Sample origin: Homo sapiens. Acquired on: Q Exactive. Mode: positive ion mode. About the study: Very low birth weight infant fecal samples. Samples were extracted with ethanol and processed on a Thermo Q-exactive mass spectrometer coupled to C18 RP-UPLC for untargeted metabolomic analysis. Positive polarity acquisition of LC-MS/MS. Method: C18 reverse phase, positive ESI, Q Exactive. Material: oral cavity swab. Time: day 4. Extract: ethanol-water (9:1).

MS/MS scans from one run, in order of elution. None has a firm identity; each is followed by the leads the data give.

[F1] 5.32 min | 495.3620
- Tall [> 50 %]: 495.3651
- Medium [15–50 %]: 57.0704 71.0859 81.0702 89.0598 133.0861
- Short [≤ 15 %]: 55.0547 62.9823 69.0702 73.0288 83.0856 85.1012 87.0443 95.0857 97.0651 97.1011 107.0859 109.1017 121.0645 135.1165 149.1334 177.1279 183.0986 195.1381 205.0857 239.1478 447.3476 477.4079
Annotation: Low-mass fragments fit 149.1334 C11H17+, 135.1165 C10H15+, 133.0861 C6H13O3+, 109.1017 C8H13+, 107.0859 C8H11+, 97.1011 C7H13+, 97.0651 C6H9O+, 95.0857 C7H11+, 89.0598 C4H9O2+, 87.0443 C4H7O2+, 85.1012 C6H13+, 83.0856 C6H11+, 81.0702 C6H9+, 73.0288 C3H5O2+, 71.0859 C5H11+, 69.0702 C5H9+, 57.0704 C4H9+, 55.0547 C4H7+. No formula scored well. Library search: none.

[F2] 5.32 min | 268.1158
- Tall [> 50 %]: 87.0443 [C4H7O2+] 101.0599 [C5H9O2+] 172.0972 [C8H14NO3+ loss of C3H5NaO2] 186.1128 [C9H16NO3+ loss of C2H3NaO2]
- Medium [15–50 %]: 90.9768 98.9844 268.1157 [C11H19NNaO5+ (precursor)]
- Short [≤ 15 %]: 57.0341 [C3H5O+] 57.0704 69.0702 [C5H9+] 73.0288 [C3H5O2+] 81.0700 [C6H9+] 83.0856 86.0603 95.0855 [C7H11+] 97.1014 [C7H13+] 99.0805 107.0858 109.1012 [C8H13+] 123.0805 135.1171 155.0465 158.9642 173.1003 187.1166 194.0778 195.1229 208.0954 [C9H15NNaO3+ loss of C2H4O2]
Annotation: C11H19NNaO5+; most likely C11H19NO5 as [M+Na]+. No structure assigned. Another ion of the same compound would help confirm this. (p = 0.73)

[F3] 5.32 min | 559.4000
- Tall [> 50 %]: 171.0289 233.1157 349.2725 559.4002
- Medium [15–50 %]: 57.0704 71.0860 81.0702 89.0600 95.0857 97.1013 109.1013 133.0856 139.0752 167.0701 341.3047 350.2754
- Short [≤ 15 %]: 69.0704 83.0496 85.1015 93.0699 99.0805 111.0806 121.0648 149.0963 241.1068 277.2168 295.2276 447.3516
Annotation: Low-mass fragments fit 149.0963 C10H13O+, 111.0806 C7H11O+, 109.1013 C8H13+, 99.0805 C6H11O+, 97.1013 C7H13+, 95.0857 C7H11+, 93.0699 C7H9+, 89.0600 C4H9O2+, 85.1015 C6H13+, 83.0496 C5H7O+, 81.0702 C6H9+, 71.0860 C5H11+, 69.0704 C5H9+, 57.0704 C4H9+. No formula scored well. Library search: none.

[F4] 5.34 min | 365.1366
- Tall [> 50 %]: 365.1367 [C20H22NaO5+ (precursor)]
- Short [≤ 15 %]: 57.0704 [C4H9+] 58.0738 67.0547 [C5H7+] 69.0703 [C5H9+] 71.0859 [C5H11+] 73.0288 [C3H5O2+] 81.0700 [C6H9+] 83.0857 [C6H11+] 85.1013 [C6H13+] 89.0598 90.9766 95.0857 [C7H11+] 97.1015 [C7H13+] 107.0860 [C8H11+] 109.1017 [C8H13+] 111.0809 [C7H11O+] 121.1012 133.0861 135.1171 [C10H15+] 137.1326 [C10H17+] 149.0235 [C8H5O3+] 151.0965 [C6H15O4+] 171.1168 [C13H15+] 243.0997 [C13H16NaO3+] 295.2408 319.2256 346.2727
Annotation: Tentative composition C20H22NaO5+. Another ion of the same compound would help confirm this. (p = 0.61)

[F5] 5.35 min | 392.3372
- Tall [> 50 %]: 73.0288 [C3H5O2+]
- Medium [15–50 %]: 57.0704 [C4H9+] 71.0859 [C5H11+] 89.0599 116.0530 149.0236 151.0969 [C6H15O4+] 172.1156
- Short [≤ 15 %]: 59.9908 69.0702 74.0322 81.0702 83.0858 [C6H11+] 85.1013 [C6H13+] 87.0443 [C4H7O2+] 95.0856 [C7H11+] 97.1014 [C7H13+] 107.0705 109.1015 123.1168 133.0861 150.0267 161.0806 [C7H13O4+] 167.0338 179.0914 [C7H15O5+] 184.8895 204.0878 347.3159 [C20H43O4+ loss of CH3NO]
Annotation: C21H46NO5+; most likely C21H42O5 as [M+NH4]+. No structure assigned. (p = 0.76).
Candidates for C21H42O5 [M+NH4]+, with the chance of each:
17% CCCCCCCCCCCCCCOCCOCCOCCOC=O (in silico)
83% none of these

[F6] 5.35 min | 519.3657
- Tall [> 50 %]: 519.3685 [C29H52NaO6+ (precursor)]
- Short [≤ 15 %]: 57.0704 [C4H9+] 71.0858 [C5H11+] 83.0858 [C6H11+] 85.1015 [C6H13+] 87.0442 [C4H7O2+] 89.0601 94.8642 95.0854 [C7H11+] 97.0649 [C6H9O+] 109.1015 [C8H13+] 117.1339 130.1413 133.0862 133.1011 [C10H13+] 143.1063 [C8H15O2+] 274.8740 309.2798 [C20H37O2+] 319.2247 [C18H32NaO3+]
Annotation: Tentative composition C29H52NaO6+. Another ion of the same compound would help confirm this. (p = 0.77)

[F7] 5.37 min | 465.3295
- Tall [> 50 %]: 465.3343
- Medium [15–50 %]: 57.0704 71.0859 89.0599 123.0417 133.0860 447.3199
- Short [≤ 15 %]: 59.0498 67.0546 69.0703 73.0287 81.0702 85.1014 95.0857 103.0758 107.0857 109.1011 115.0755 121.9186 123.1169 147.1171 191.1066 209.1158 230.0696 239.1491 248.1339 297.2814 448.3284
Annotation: Losses from the precursor: H2O to 447.3199. Low-mass fragments fit 147.1171 C11H15+, 133.0860 C6H13O3+, 123.1169 C9H15+, 115.0755 C6H11O2+, 109.1011 C8H13+, 107.0857 C8H11+, 103.0758 C5H11O2+, 95.0857 C7H11+, 89.0599 C4H9O2+, 85.1014 C6H13+, 81.0702 C6H9+, 73.0287 C3H5O2+, 71.0859 C5H11+, 69.0703 C5H9+, 67.0546 C5H7+, 59.0498 C3H7O+, 57.0704 C4H9+. Tentative formulas, best first: C24H46N2NaO5+ 0.29. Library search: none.

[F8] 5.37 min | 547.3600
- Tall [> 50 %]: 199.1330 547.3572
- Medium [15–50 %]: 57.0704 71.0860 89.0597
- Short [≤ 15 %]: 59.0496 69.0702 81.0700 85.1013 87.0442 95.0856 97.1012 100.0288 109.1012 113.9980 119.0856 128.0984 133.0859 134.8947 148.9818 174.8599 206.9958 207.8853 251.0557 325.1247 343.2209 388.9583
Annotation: Low-mass fragments fit 119.0856 C9H11+, 109.1012 C8H13+, 95.0856 C7H11+, 89.0597 C4H9O2+, 87.0442 C4H7O2+, 85.1013 C6H13+, 81.0700 C6H9+, 71.0860 C5H11+, 57.0704 C4H9+. No formula scored well. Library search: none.
